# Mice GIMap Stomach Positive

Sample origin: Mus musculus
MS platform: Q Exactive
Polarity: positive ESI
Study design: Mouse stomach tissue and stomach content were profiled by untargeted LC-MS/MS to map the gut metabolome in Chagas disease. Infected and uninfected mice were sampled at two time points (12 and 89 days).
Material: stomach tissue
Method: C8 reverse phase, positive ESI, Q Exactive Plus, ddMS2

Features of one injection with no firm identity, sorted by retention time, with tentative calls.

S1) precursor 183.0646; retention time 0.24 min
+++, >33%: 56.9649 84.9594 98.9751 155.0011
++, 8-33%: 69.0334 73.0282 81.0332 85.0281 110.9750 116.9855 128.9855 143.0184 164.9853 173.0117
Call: Ion formula probably C9H11O4+. Much of the strong signal is not assigned to this ion.

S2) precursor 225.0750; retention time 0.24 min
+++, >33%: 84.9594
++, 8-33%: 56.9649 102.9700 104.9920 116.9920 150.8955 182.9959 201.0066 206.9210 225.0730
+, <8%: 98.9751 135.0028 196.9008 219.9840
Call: Ion formula C11H13O5+; adduct and structure open. This scan alone may not settle the call. Much of the strong signal is not assigned to this ion.

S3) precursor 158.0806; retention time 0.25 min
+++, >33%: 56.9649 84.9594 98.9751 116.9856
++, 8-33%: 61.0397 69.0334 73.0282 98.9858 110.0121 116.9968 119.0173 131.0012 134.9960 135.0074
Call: Ion formula probably C7H12NO3+. This scan alone may not settle the call. Much of the strong signal is not assigned to this ion.

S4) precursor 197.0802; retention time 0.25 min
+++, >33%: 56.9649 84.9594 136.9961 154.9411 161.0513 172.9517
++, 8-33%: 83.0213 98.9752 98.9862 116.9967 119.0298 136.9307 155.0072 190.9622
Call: Ion formula probably C10H13O4+. Much of the strong signal is not assigned to this ion.

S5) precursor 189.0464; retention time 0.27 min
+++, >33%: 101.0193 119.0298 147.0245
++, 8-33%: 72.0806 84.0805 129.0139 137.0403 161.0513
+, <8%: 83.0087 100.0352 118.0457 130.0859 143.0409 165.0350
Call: Neutral losses: CO to 161.0513.

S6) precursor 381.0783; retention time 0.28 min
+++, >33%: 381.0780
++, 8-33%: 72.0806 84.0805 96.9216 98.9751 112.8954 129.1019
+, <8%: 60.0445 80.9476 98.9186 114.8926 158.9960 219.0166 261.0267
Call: Fragments with one fitting formula: 129.1019 C6H13N2O+, 84.0805 C5H10N+, 72.0806 C4H10N+, 60.0445 C2H6NO+. Commonly read as 84.0805 (lysine or pipecolate immonium), though other structures fit.

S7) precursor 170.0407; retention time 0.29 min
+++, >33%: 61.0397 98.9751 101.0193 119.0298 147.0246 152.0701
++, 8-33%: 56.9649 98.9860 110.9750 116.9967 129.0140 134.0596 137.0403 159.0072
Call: No confident match or formula.

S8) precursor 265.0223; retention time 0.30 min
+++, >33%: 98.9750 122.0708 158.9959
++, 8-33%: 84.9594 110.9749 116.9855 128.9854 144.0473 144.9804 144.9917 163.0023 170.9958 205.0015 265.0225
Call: Neutral losses: C2H4O2 to 205.0015, C6H12O6 to 84.9594.

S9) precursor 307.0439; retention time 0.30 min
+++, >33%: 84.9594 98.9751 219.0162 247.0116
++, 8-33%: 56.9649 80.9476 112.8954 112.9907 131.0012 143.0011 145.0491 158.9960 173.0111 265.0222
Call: Fragments with one fitting formula: 145.0491 C6H9O4+.

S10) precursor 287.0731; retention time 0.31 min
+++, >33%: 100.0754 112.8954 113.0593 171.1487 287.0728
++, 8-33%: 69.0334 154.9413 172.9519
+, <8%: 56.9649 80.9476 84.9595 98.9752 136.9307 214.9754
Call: Ion formula probably C10H16NaO8+. Another ion of the same compound would help confirm this.

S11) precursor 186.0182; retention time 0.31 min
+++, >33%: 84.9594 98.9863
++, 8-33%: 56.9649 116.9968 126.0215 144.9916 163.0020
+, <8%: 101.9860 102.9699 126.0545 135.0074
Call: Probably not a sample metabolite as such: calcium adduct ion, CaC4H8N3O3+.

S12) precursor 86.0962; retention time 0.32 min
+++, >33%: 86.0961 [C5H12N+ (precursor)]
++, 8-33%: 69.0334 69.0698 [C5H9+]
+, <8%: 53.0025 56.0496 [C3H6N+] 56.9648 57.0575 58.0653 [C3H8N+] 68.0494 77.0127
Call: C5H12N+; most likely C5H11N as [M+H]+. No structure assigned.
Structure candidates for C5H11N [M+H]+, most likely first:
- pentan-2-imine, CCCC(C)=N (5%)
- Piperidine, C1CCNCC1 (5%)
- 2-methylbutan-1-imine, CCC(C)C=N (3%)
- none of these (87%)

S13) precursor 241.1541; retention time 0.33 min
+++, >33%: 241.1538 [C12H21N2O3+ (precursor)]
++, 8-33%: 58.0652 [C3H8N+ dimethyliminium] 61.0397 198.9961
+, <8%: 70.0650 [C4H8N+ pyrrolinium (proline/pyrrolidine immonium)] 84.0805 [C5H10N+] 98.0961 [C6H12N+] 128.1066 [C7H14NO+] 156.9742 161.0512 180.9035 181.0122 181.9788 196.0961 [C10H14NO3+]
Call: Likely N,N-dimethyl-prolyl-proline, C[N+]1(C)CCCC1C(=O)N1CCCC1C(=O)O (C12H21N2O3, [M]+).
Structure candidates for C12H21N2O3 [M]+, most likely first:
- N,N-dimethyl-prolyl-proline, C[N+]1(C)CCCC1C(=O)N1CCCC1C(=O)O (72%)
- none of these (28%)

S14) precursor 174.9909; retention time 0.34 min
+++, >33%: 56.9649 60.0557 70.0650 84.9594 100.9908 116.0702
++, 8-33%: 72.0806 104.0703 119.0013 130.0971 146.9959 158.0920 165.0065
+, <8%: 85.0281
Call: Probably not a sample metabolite as such: calcium adduct ion, CaC4H7O5+.

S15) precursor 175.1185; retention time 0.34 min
+++, >33%: 56.9649 60.0557 70.0650 [C4H8N+] 84.9594 100.9907 116.0702 [C5H10NO2+ (*CCCC(N)C(=O)O)] 175.1185 [C6H15N4O2+ (precursor)]
++, 8-33%: 72.0806 [C4H10N+] 104.0703 [C4H10NO2+ (*CCC(N)C(=O)O)] 119.0012 130.0970 [C5H12N3O+] 146.9960 158.0919 [C6H12N3O2+] 165.0065
Call: Likely Arginine, NC(N)=NCCCC(N)C(=O)O (C6H14N4O2, [M+H]+). Class: Carboxylic acids and derivatives.
Structure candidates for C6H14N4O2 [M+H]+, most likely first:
- Arginine, NC(N)=NCCCC(N)C(=O)O (71%)
- none of these (29%)

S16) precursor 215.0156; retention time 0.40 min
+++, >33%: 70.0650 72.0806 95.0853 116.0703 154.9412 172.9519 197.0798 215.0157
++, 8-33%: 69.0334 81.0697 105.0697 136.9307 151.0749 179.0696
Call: Unassigned.

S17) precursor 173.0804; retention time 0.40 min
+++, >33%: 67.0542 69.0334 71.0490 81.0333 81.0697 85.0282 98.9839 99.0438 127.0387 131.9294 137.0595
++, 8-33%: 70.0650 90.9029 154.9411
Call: Neutral losses: 2 H2O to 137.0595, C2H6O to 127.0387. Fragments with one fitting formula: 127.0387 C6H7O3+, 99.0438 C5H7O2+, 85.0282 C4H5O2+, 81.0697 C6H9+, 81.0333 C5H5O+, 71.0490 C4H7O+, 70.0650 C4H8N+, 69.0334 C4H5O+, 67.0542 C5H7+. Commonly read as 70.0650 (proline immonium), though other structures fit.

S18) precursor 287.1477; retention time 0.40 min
+++, >33%: 113.0594 [C6H9O2+]
++, 8-33%: 69.0334 [C4H5O+]
+, <8%: 70.0651
Call: [M+H]+ of C14H22O6; best candidate, uncertain: C=C(C)C(=O)OCCOCCOCCOC(=O)C(=C)C.
Structure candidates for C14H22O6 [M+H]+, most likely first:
- C=C(C)C(=O)OCCOCCOCCOC(=O)C(=C)C (70%)
- none of these (30%)

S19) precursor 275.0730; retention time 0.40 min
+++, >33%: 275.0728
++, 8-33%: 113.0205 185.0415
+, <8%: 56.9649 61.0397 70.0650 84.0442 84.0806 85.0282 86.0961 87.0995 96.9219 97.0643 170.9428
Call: Neutral losses: C6H10O5 to 113.0205. Fragments with one fitting formula: 97.0643 C6H9O+, 85.0282 C4H5O2+, 84.0806 C5H10N+, 84.0442 C4H6NO+, 70.0650 C4H8N+. Commonly read as 84.0806 (lysine or pipecolate immonium), 84.0442 (glutamate or glutamine fragment), though other structures fit.

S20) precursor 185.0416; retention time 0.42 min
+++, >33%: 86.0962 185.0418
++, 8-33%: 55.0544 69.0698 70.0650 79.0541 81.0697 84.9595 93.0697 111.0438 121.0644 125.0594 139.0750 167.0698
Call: Fragments with one fitting formula: 55.0544 C4H7+.

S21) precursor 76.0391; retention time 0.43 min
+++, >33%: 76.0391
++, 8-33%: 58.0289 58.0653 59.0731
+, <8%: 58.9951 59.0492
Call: [M+H]+ of C2H5NO2; best candidate, uncertain: Glycine, NCC(=O)O.

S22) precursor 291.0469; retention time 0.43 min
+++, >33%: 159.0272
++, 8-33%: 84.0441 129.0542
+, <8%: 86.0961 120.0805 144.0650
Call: Fragments with one fitting formula: 144.0650 C6H10NO3+, 129.0542 C6H9O3+, 86.0961 C5H12N+, 84.0441 C4H6NO+.

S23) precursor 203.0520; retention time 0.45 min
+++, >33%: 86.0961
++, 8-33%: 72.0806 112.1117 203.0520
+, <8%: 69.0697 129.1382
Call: No confident match or formula.

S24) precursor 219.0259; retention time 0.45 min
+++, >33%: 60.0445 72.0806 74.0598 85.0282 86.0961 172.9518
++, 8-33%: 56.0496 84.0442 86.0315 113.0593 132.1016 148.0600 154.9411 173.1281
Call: Fragments with one fitting formula: 85.0282 C4H5O2+, 84.0442 C4H6NO+, 74.0598 C3H8NO+, 60.0445 C2H6NO+. Commonly read as 84.0442 (glutamate or glutamine fragment), though other structures fit.

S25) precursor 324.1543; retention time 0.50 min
+++, >33%: 72.0807 [C4H10N+] 115.0863 [C5H11N2O+] 136.0754 [C8H10NO+] 137.0594 [C8H9O2+] 143.0811 [C6H11N2O2+] 165.0541 [C9H9O3+] 182.0808 [C9H12NO3+] 236.1275 [C13H18NO3+]
++, 8-33%: 84.0442 [C4H6NO+] 84.0806 [C5H10N+] 120.0805 [C8H10N+] 123.0438 [C7H7O2+] 253.1178 [C12H17N2O4+] 307.2007
Call: Tentatively Ala-Ala-Tyr, CC(N)C(=O)NC(C)C(=O)NC(Cc1ccc(O)cc1)C(=O)O or a related isomer (C15H21N3O5, [M+H]+).
Structure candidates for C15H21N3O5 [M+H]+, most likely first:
- Ala-Ala-Tyr, CC(N)C(=O)NC(C)C(=O)NC(Cc1ccc(O)cc1)C(=O)O (61%)
- none of these (39%)

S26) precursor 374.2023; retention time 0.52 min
+++, >33%: 72.0806 [C4H10N+] 84.0441 [C4H6NO+] 86.0962 [C5H12N+] 87.0550 [C3H7N2O+] 110.0710 [C5H8N3+] 132.0764 [C4H10N3O2+] 243.1085 [C9H15N4O4+]
++, 8-33%: 70.0286 [C3H4NO+] 70.0650 [C4H8N+] 84.0805 [C5H10N+] 98.0234 [C4H4NO2+] 115.0497 [C4H7N2O2+] 226.0818 [C9H12N3O4+] 339.1661 [C15H23N4O5+]
Call: Tentatively Asn-Gln-Ile, CCC(C)C(NC(=O)C(CCC(N)=O)NC(=O)C(N)CC(N)=O)C(=O)O or a related isomer (C15H27N5O6, [M+H]+). Class: Polypeptides.
Structure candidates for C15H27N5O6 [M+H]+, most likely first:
- Asn-Gln-Ile, CCC(C)C(NC(=O)C(CCC(N)=O)NC(=O)C(N)CC(N)=O)C(=O)O (20%)
- Asn-Gln-Leu, CC(C)CC(NC(=O)C(CCC(N)=O)NC(=O)C(N)CC(N)=O)C(=O)O (11%)
- none of these (69%)

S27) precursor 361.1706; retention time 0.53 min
+++, >33%: 86.0961 [C5H12N+] 200.1389 [C9H18N3O2+]
++, 8-33%: 70.0650 [C4H8N+] 72.0806 [C4H10N+] 84.0442 [C4H6NO+] 84.0806 [C5H10N+] 87.0550 [C3H7N2O+] 88.0390 [C3H6NO2+] 129.1018 [C6H13N2O+] 141.1019 [C7H13N2O+] 147.0759 [C5H11N2O3+] 155.1173 [C8H15N2O+] 183.1121 [C9H15N2O2+] 228.1337 [C10H18N3O3+]
Call: C14H25N4O7+; most likely C14H24N4O7 as [M+H]+. No structure assigned. Class: Polypeptides.
Structure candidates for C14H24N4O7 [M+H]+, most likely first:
- Asn-Ile-Asp, CCC(C)C(NC(=O)C(N)CC(N)=O)C(=O)NC(CC(=O)O)C(=O)O (8%)
- Asn-Leu-Asp, CC(C)CC(NC(=O)C(N)CC(N)=O)C(=O)NC(CC(=O)O)C(=O)O (4%)
- none of these (88%)

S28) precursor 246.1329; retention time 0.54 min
+++, >33%: 84.0805 [C5H10N+] 228.1219 [C11H18NO4+] 246.1327 [C11H20NO5+ (precursor)]
++, 8-33%: 69.0697 [C5H9+] 70.0650 [C4H8N+] 86.0962 [C5H12N+] 87.0551 110.0233 [C5H4NO2+] 141.1018 156.1015 [C8H14NO2+] 166.0857 [C9H12NO2+] 187.1071 212.0911 [C10H14NO4+] 229.1174
Call: Ion formula C11H20NO5+; adduct and structure open. This scan alone may not settle the call.

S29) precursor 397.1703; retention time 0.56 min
+++, >33%: 60.0445 [C2H6NO+] 105.0656 [C3H9N2O2+] 216.0973 [C8H14N3O4+]
++, 8-33%: 72.0807 [C4H10N+] 84.0442 [C4H6NO+] 84.0807 [C5H10N+] 86.0962 [C5H12N+] 126.0548 [C6H8NO2+] 136.0754 [C8H10NO+] 164.0337 [C8H6NO3+] 165.0544 [C9H9O3+] 181.0602 [C8H9N2O3+] 182.0806 [C9H12NO3+] 397.1684 [C17H25N4O7+ (precursor)]
Call: Tentatively Ser-Gln-Tyr, NC(=O)CCC(NC(=O)C(N)CO)C(=O)NC(Cc1ccc(O)cc1)C(=O)O or a related isomer (C17H24N4O7, [M+H]+). Class: Polypeptides.
Structure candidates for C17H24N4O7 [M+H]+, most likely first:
- Ser-Gln-Tyr, NC(=O)CCC(NC(=O)C(N)CO)C(=O)NC(Cc1ccc(O)cc1)C(=O)O (61%)
- none of these (39%)
